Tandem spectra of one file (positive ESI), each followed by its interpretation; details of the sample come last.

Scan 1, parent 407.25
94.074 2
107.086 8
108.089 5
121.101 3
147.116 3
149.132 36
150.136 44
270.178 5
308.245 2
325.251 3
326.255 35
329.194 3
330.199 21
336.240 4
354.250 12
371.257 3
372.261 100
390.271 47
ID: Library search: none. No confident formula. Fragments with one fitting formula: 149.132 C11H17+, 107.086 C8H11+. Retention 6.0 min.

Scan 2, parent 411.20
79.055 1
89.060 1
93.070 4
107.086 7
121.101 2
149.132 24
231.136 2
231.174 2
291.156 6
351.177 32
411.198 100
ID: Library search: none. No confident formula. Fragments with one fitting formula: 149.132 C11H17+, 121.101 C9H13+, 107.086 C8H11+, 93.070 C7H9+. Retention 6.0 min.

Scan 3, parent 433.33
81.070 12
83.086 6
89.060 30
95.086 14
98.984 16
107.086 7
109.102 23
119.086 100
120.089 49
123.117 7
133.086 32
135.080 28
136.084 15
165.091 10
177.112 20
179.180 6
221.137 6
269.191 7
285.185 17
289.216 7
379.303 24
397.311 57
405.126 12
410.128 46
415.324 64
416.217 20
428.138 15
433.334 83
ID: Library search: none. No confident formula. Fragments with one fitting formula: 135.080 C9H11O+, 133.086 C6H13O3+, 123.117 C9H15+, 119.086 C9H11+, 109.102 C8H13+, 107.086 C8H11+, 95.086 C7H11+, 89.060 C4H9O2+, 83.086 C6H11+, 81.070 C6H9+. Commonly read as 133.086 (polyethylene glycol unit), 89.060 (polyethylene glycol unit), though other structures fit. Retention 6.0 min.

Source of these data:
Organism: Homo sapiens
Mass spectrometer: Q Exactive
Study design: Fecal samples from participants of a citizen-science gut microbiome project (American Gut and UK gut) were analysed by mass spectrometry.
Method: Q Exactive
Material: feces
Project: AMG SeedGrant
Accession: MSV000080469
